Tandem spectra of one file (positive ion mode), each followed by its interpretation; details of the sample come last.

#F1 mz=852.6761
{184.073 -> 14 "C5H15NO4P+" / 264.268 -> 5 "C18H34N+" / 282.279 -> 1 "C18H36NO+" / 612.605 -> 2 "C42H78NO+" / 630.615 -> 16 "C42H80NO2+" / 648.625 -> 4 / 793.587 -> 1 / 849.952 -> 1 / 852.680 -> 100 "C50H95NO7P+ (precursor)"}
A weak lead: PC O-42:4, C50H94NO7P, [M+H]+. This scan alone may not settle the call. Confidence 0.58. tR 8.5 min.

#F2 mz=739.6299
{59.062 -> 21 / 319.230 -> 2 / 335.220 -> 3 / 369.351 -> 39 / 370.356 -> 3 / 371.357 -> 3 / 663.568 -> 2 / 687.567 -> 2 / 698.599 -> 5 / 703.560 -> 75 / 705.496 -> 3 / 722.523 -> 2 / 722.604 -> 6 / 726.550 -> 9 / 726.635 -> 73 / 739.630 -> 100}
Best ion formula, uncertain: C47H83N2O4+. Another ion of the same compound would help confirm this. Some main peaks are unassigned, so the spectrum may be mixed. tR 8.8 min.

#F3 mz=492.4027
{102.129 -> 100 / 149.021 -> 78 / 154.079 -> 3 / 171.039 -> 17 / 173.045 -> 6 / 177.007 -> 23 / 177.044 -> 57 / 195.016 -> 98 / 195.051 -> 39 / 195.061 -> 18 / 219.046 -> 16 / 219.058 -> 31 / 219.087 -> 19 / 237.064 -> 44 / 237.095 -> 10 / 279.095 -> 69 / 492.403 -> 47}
Best ion formula, uncertain: C30H54NO4+. This scan alone may not settle the call. Some main peaks are unassigned, so the spectrum may be mixed. tR 8.8 min.

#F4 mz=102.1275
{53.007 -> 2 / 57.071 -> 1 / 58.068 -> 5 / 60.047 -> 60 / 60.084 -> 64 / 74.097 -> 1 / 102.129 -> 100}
Best ion formula, uncertain: C6H16N+. Some main peaks are unassigned, so the spectrum may be mixed. tR 8.6 min.

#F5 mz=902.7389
{184.072 -> 14 "C9H12O4+•" / 293.210 -> 3 / 575.500 -> 8 "C37H67O4+" / 603.459 -> 3 / 605.476 -> 7 "C37H65O6+" / 629.476 -> 14 "C39H65O6+" / 654.610 -> 5 / 703.559 -> 5 / 726.630 -> 5 / 739.627 -> 12 "C48H83O5+" / 778.602 -> 11 / 793.620 -> 3 / 815.695 -> 2 / 837.678 -> 46 / 852.684 -> 100 "C54H92O7+•" / 867.702 -> 2 / 885.714 -> 4 "C55H97O8+ (loss of NH3)" / 902.739 -> 50 "C55H100NO8+ (precursor)"}
Best ion formula, uncertain: C55H100NO8+. tR 8.8 min.

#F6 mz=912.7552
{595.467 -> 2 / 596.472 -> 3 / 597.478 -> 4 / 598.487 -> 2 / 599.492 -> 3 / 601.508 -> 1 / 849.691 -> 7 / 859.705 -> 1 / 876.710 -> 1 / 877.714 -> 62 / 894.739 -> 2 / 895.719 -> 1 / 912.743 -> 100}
Best ion formula, uncertain: C57H102NO7+. tR 8.6 min.

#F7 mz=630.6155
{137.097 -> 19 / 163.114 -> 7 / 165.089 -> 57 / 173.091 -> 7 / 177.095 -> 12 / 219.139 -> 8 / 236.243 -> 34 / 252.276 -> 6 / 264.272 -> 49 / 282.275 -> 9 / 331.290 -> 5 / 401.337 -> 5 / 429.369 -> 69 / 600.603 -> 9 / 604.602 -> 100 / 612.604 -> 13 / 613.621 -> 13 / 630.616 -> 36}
Likely the lipid Cer 42:2;O2 (C42H81NO3, [M+H-H2O]+). Some main peaks are unassigned, so the spectrum may be mixed. tR 8.6 min.

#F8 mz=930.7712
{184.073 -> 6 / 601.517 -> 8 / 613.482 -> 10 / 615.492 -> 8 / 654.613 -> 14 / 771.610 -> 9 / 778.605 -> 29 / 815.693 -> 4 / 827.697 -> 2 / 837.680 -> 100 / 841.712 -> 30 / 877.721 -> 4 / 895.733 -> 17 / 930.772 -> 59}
The ion is C57H104NO8+. This scan alone may not settle the call. tR 8.6 min.

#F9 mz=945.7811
{59.063 -> 5 / 293.209 -> 5 / 575.500 -> 5 / 589.480 -> 3 / 599.499 -> 18 "C34H67N2O6+" / 601.514 -> 4 "C34H69N2O6+" / 613.480 -> 4 / 627.459 -> 9 "C34H63N2O8+" / 629.473 -> 41 "C34H65N2O8+" / 631.490 -> 7 / 698.609 -> 3 / 745.598 -> 5 "C46H81O7+" / 869.714 -> 11 "C54H95NO7+•" / 891.702 -> 7 / 904.750 -> 35 "C54H100N2O8+•" / 909.709 -> 9 / 926.740 -> 87 / 945.781 -> 100 "C57H105N2O8+ (precursor)"}
Best ion formula, uncertain: C57H105N2O8+. Another ion of the same compound would help confirm this. Confidence 0.65. tR 8.5 min.

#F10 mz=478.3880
{88.113 -> 22 / 149.024 -> 100 "C8H5O3+" / 167.034 -> 12 "C8H7O4+" / 191.070 -> 2 / 209.081 -> 3 / 279.159 -> 5 "C16H23O4+" / 391.283 -> 11 "C24H39O4+ (loss of C5H13N)" / 478.389 -> 3 "C29H52NO4+ (precursor)"}
Best ion formula, uncertain: C29H52NO4+. Confidence 0.83. tR 8.4 min.

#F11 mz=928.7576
{293.210 -> 3 "C18H29O3+" / 575.500 -> 4 / 577.513 -> 5 / 589.481 -> 4 "C37H65O5+" / 601.516 -> 14 "C39H69O4+" / 615.493 -> 6 / 629.475 -> 26 "C39H65O6+" / 631.490 -> 17 "C39H67O6+" / 747.609 -> 4 "C46H83O7+" / 837.676 -> 4 / 852.686 -> 10 "C54H92O7+•" / 871.738 -> 6 "C55H99O7+ (loss of C2H3NO)" / 893.720 -> 6 "C57H97O7+ (loss of H2O + NH3)" / 902.723 -> 9 / 906.686 -> 3 / 906.767 -> 23 / 911.723 -> 9 / 928.762 -> 100 "C57H102NO8+ (precursor)"}
Likely formula C57H98O8 ([M+NH4]+, ion C57H102NO8+). Confidence 0.82. tR 8.8 min.

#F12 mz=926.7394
{293.210 -> 7 / 369.350 -> 6 / 575.499 -> 21 "C35H68NaO4+" / 589.479 -> 13 / 599.498 -> 20 "C37H68NaO4+" / 613.478 -> 22 "C37H66NaO5+" / 615.490 -> 6 / 627.457 -> 8 "C37H64NaO6+" / 629.473 -> 42 "C37H66NaO6+" / 631.488 -> 9 "C37H68NaO6+" / 698.603 -> 9 "C43H81NNaO4+" / 745.594 -> 22 / 851.701 -> 7 / 869.716 -> 35 "C53H98NaO7+ (loss of C2H3NO)" / 891.701 -> 9 / 904.752 -> 100 / 909.708 -> 9 / 926.739 -> 96 "C55H101NNaO8+ (precursor)"}
Best ion formula, uncertain: C55H101NNaO8+. Another ion of the same compound would help confirm this. Confidence 0.82. tR 8.5 min.

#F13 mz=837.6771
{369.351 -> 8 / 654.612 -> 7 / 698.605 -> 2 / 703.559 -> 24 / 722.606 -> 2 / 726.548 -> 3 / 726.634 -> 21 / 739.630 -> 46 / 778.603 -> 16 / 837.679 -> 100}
Best ion formula, uncertain: C47H95N2NaO6P+. tR 8.8 min.

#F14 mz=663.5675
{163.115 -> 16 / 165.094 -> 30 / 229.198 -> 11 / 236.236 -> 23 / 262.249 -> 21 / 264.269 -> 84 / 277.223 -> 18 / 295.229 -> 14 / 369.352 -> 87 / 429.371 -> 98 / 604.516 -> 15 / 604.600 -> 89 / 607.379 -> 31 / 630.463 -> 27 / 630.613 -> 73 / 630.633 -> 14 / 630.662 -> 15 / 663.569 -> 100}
Best ion formula, uncertain: C45H75O3+. Some main peaks are unassigned, so the spectrum may be mixed. tR 8.6 min.

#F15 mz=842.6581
{184.073 -> 19 "C5H15NO4P+" / 758.567 -> 100 "C42H81NO8P+ (loss of C6H12)" / 842.661 -> 43 "C48H93NO8P+ (precursor)"}
Likely formula C48H92NO8P ([M+H]+, ion C48H93NO8P+). Confidence 0.73. tR 8.4 min.

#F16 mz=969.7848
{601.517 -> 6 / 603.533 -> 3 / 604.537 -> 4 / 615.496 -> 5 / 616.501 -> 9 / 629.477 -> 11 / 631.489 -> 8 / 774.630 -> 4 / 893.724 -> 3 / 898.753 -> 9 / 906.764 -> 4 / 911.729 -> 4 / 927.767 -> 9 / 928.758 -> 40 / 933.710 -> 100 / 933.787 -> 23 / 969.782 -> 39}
Best ion formula, uncertain: C59H105N2O8+. Another ion of the same compound would help confirm this. tR 8.8 min.

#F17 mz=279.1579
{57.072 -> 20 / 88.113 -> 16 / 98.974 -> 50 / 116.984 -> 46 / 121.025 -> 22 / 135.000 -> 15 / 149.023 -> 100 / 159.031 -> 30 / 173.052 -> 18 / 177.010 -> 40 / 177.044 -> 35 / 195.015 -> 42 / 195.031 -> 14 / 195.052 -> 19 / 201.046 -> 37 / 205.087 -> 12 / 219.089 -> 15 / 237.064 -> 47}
Likely formula C16H22O4 ([M+H]+, ion C16H23O4+). Some main peaks are unassigned, so the spectrum may be mixed. tR 8.8 min.

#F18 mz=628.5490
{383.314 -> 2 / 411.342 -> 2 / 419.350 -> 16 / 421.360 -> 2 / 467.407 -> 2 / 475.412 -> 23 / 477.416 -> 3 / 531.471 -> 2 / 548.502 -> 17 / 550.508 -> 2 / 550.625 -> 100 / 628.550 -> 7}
The ion is C37H74NO6+. Some main peaks are unassigned, so the spectrum may be mixed. tR 8.4 min.

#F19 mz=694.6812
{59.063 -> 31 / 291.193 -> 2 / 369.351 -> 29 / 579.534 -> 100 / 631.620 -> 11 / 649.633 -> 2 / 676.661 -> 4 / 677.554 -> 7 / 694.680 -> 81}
Likely inorganic or metal-containing ion. Confidence 0.80. tR 8.7 min.

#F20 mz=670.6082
{301.139 -> 3 / 413.265 -> 29 / 579.531 -> 7 / 644.593 -> 100 "C40H79NNaO3+ (loss of C2H2)" / 670.608 -> 82 "C42H81NNaO3+ (precursor)"}
A weak lead: Cer 42:2;O2, C42H81NO3, [M+Na]+. Another ion of the same compound would help confirm this. Confidence 0.51. tR 8.5 min.

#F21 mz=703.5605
{147.116 -> 2 / 161.133 -> 2 / 184.072 -> 2 / 243.211 -> 1 / 335.219 -> 5 "C18H32NaO4+" / 369.351 -> 68 "C27H45+" / 370.354 -> 9 / 371.357 -> 7 / 563.480 -> 2 / 645.560 -> 2 / 663.569 -> 6 / 681.572 -> 3 / 698.603 -> 18 / 703.561 -> 100 "C45H76NaO4+ (precursor)"}
Best ion formula, uncertain: C45H76NaO4+. Confidence 0.57. tR 8.8 min.

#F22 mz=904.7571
{277.215 -> 4 "C18H29O2+" / 295.226 -> 3 "C18H31O3+" / 369.350 -> 50 "C27H45+" / 489.354 -> 4 "C37H45+" / 575.499 -> 16 / 587.462 -> 4 / 589.479 -> 11 "C37H65O5+" / 613.480 -> 20 / 615.495 -> 4 "C39H67O5+" / 644.589 -> 2 / 663.567 -> 7 / 670.607 -> 3 / 698.604 -> 34 / 745.592 -> 19 / 755.612 -> 2 / 851.708 -> 6 "C55H95O6+ (loss of 2 H2O + NH3)" / 869.717 -> 29 / 904.754 -> 100 "C55H102NO8+ (precursor)"}
Best ion formula, uncertain: C55H102NO8+. tR 8.5 min.

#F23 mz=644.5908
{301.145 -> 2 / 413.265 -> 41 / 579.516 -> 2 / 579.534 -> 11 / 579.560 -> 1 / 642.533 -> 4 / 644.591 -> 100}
Best ion formula, uncertain: C40H79NNaO3+. This scan alone may not settle the call. tR 8.5 min.

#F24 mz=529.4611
{147.043 -> 8 "C9H7O2+" / 149.023 -> 100 "C8H5O3+" / 165.055 -> 13 "C9H9O3+" / 167.033 -> 19 / 191.070 -> 12 "C11H11O3+" / 203.104 -> 3 / 209.081 -> 12 / 221.117 -> 10 "C13H17O3+" / 259.169 -> 11 "C17H23O2+" / 279.158 -> 12 / 391.285 -> 32 / 473.383 -> 2 / 473.401 -> 5 "C31H53O3+ (loss of C4H8)" / 478.386 -> 16 / 529.459 -> 31 "C35H61O3+ (precursor)"}
Likely formula C35H60O3 ([M+H]+, ion C35H61O3+). Confidence 0.81. tR 8.4 min.
Possible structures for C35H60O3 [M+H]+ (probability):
CCCCCCCCCCCCCCCCCCOC(=O)C=Cc1cc(C(C)(C)C)c(O)c(C(C)(C)C)c1 (51%)
CCCCCCCCCCCCCCCC(CC)OC(=O)C=Cc1cc(C(C)(C)C)c(O)c(C(C)(C)C)c1 (3%)
other (46%)

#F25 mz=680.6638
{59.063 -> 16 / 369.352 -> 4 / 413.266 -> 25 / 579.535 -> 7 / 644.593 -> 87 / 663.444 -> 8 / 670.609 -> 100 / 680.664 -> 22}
Likely inorganic or metal-containing ion. Confidence 0.80. tR 8.5 min.

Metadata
Source: Homo sapiens
Sample metadata: material: plasma
Project: Metabolomics Workbench ST000668 - GNPS - Diet manipulation on the lipidome
MassIVE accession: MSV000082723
